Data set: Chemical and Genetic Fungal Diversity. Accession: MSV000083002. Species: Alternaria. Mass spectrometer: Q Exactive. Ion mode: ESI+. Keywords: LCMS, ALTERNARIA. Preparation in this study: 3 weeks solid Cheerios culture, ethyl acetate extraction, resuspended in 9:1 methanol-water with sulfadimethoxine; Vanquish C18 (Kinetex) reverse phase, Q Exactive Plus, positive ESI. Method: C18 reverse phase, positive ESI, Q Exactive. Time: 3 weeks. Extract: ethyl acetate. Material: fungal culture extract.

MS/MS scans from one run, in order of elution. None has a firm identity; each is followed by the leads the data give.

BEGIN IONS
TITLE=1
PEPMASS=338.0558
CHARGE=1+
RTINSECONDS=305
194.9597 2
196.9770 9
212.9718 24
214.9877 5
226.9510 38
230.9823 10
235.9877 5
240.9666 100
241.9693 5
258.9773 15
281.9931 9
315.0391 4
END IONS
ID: Likely inorganic or metal-containing ion.

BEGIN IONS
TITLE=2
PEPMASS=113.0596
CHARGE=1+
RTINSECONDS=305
53.0025 2
67.0544 2
68.0496 2
69.0336 65 C4H5O+ (C2H4O lost)
69.0700 2
70.0288 3
70.0369 2
70.0652 2
79.0542 2
95.0854 1
96.0080 1
96.0808 4
113.0597 100 C6H9O2+ precursor
END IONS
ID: [M+H-H2O]+ of C6H10O3; best candidate, uncertain: (Hydroxyethyl)methacrylate, C=C(C)C(=O)OCCO.
Ranked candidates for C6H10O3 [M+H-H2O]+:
- (Hydroxyethyl)methacrylate, C=C(C)C(=O)OCCO (0.67)
- other (0.33)

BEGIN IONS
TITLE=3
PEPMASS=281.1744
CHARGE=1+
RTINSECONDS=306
93.0699 30 C7H9+ (C9H16O4 lost)
119.0855 55 C9H11+ (C7H14O4 lost)
139.0753 60 C8H11O2+ (C8H14O2 lost)
153.0909 36 C9H13O2+ (C7H12O2 lost)
165.0910 41 C10H13O2+ (C6H12O2 lost)
175.1480 83 C13H19+ (C3H6O4 lost)
212.9718 62
217.1585 56 C15H21O+ (CH2O2 + H2O lost)
226.9510 96
235.1691 100 C15H23O2+ (CH2O2 lost)
240.9667 76
245.1535 100 C16H21O2+ (2 H2O lost)
258.0916 38
263.1640 56 C16H23O3+ (H2O lost)
END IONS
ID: Ion C16H25O4+, likely [M+H]+ of C16H24O4; structure open.

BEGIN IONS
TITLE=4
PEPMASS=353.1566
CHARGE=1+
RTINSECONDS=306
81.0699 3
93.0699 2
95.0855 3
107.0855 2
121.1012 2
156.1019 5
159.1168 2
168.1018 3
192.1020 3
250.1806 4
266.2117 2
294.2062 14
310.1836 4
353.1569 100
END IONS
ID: Best ion formula, uncertain: C16H26NaO7+. A better scan would help confirm this.

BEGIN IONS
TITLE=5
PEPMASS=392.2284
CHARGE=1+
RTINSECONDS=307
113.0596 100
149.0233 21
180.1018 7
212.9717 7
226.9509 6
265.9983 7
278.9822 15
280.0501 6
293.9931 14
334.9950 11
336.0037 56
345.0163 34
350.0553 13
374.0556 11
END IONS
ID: Best ion formula, uncertain: C18H34NO8+. A better scan would help confirm this.

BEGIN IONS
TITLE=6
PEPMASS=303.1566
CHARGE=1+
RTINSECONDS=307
69.0336 3
81.0700 2
95.0491 2
95.0855 2
113.0597 94 C6H9O2+ (C10H15NaO2 lost)
145.1011 5 C11H13+ (C5H11NaO4 lost)
159.1167 5 C12H15+ (C4H9NaO4 lost)
243.1381 4 C16H19O2+ (H5NaO2 lost)
258.1488 3
259.1670 8 C15H24NaO2+ (CO2 lost)
260.1277 2
262.0790 2
286.1439 3
303.1567 100 C16H24NaO4+ precursor
END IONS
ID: Likely CC1CCCC=CC2CC(O)CC2C(O)C=CC(=O)O1 (C16H24O4, [M+Na]+).
Ranked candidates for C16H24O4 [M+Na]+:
- CC1CCCC=CC2CC(O)CC2C(O)C=CC(=O)O1 (0.70)
- CC1CCC2C(C)C(=O)OC34CC23C1CCC(C)(O)O4 (0.07)
- other (0.23)

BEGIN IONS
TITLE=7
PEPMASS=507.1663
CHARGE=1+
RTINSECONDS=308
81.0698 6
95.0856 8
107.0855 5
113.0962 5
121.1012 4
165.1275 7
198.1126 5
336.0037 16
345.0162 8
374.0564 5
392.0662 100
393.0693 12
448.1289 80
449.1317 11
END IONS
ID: By mass alone: 165.1275 C11H17O+, 95.0856 C7H11+, 81.0698 C6H9+.

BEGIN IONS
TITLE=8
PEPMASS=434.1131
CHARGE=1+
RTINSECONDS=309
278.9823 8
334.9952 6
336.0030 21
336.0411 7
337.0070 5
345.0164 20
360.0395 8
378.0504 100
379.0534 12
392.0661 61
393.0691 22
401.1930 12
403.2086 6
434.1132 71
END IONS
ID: Losses from the precursor: C3H6 to 392.0661, C4H8 to 378.0504.

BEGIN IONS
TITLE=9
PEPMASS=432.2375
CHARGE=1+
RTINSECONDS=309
74.0600 16 C3H8NO+
102.0550 23 C4H8NO2+
120.0655 25 C4H10NO3+
195.1169 13 C15H15+
251.1793 18 C19H23+ (C5H11NO6 lost)
267.1743 14 C19H23O+ (C5H11NO5 lost)
295.1689 12 C20H23O2+ (C4H11NO4 lost)
313.1797 24 C20H25O3+ (C4H9NO3 lost)
336.0039 26
345.0164 17
392.0662 100
401.1930 14
414.2274 16 C24H32NO5+ (H2O lost)
432.2404 28 C24H34NO6+ precursor
END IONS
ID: Best ion formula, uncertain: C24H34NO6+.

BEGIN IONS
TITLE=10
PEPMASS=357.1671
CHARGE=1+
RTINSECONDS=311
62.0602 6
81.0699 2
95.0855 2
161.1323 2
163.0364 16 C7H8NaO3+ (C12H18O2 lost)
216.1596 2
217.1198 75 C12H18NaO2+ (C7H8O3 lost)
218.1231 5
238.1801 3
255.0008 2
286.1799 2
298.1802 3
329.0736 3
357.1668 100 C19H26NaO5+ precursor
END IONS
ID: Ion C19H26NaO5+, likely [M+Na]+ of C19H26O5; structure open.

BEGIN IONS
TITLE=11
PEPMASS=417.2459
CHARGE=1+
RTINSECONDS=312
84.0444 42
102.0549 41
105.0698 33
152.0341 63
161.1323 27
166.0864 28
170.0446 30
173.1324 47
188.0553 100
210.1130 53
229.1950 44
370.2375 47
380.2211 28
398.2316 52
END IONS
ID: Best ion formula, uncertain: C24H34NO5+. What was isolated is the M+1 isotope of that ion.

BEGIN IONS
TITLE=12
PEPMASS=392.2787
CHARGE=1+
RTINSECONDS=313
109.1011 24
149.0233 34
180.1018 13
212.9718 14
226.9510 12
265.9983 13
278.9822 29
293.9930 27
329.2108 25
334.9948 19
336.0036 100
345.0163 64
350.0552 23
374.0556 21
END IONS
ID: Ion formula C23H38NO4+; adduct and structure open. A better scan would help confirm this.

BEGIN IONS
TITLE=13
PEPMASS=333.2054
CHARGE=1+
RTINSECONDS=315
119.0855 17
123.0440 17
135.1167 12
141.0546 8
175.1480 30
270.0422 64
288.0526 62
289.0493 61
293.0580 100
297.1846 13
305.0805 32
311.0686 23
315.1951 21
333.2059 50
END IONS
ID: Ion C20H29O4+, likely [M+H]+ of C20H28O4; structure open. Much of the strong signal is not assigned to this ion.

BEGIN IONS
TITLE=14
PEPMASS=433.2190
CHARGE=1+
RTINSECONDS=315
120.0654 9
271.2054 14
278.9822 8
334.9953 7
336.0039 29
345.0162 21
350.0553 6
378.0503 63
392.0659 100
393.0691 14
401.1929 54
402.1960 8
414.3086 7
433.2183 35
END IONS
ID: Best ion formula, uncertain: C22H34NaO7+. Much of the strong signal is not assigned to this ion.

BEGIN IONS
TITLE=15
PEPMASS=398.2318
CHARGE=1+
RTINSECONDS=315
84.0443 34 C4H6NO+
102.0549 41 C4H8NO2+
152.0341 56 C7H6NO3+
159.1167 34 C12H15+
170.0446 76 C7H8NO4+
173.1323 49 C13H17+
188.0552 90
190.0861 56 C11H12NO2+
225.1636 28 C17H21+ (C7H11NO4 lost)
229.1948 88 C17H25+ (C7H7NO4 lost)
237.1636 35 C18H21+ (C6H11NO4 lost)
354.2055 26 C22H28NO3+ (C2H4O lost)
380.2216 29 C24H30NO3+ (H2O lost)
398.2322 100 C24H32NO4+ precursor
END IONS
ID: Ion C24H32NO4+, likely [M+H]+ of C24H31NO4; structure open. Class: Pyrrolines.
Ranked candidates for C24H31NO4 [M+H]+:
- Altercrasin E, CC=CC1C=C2C=CC3CC(C)CCC3C2(C)C(=O)C12C(=O)NC(C(C)O)C2=O (0.15)
- CC=CC=CC1C=CC2CC(C)C=CC2C1(C)C(O)=C1C(=O)NC(C(C)O)C1=O (in silico) (0.10)
- other (0.75)
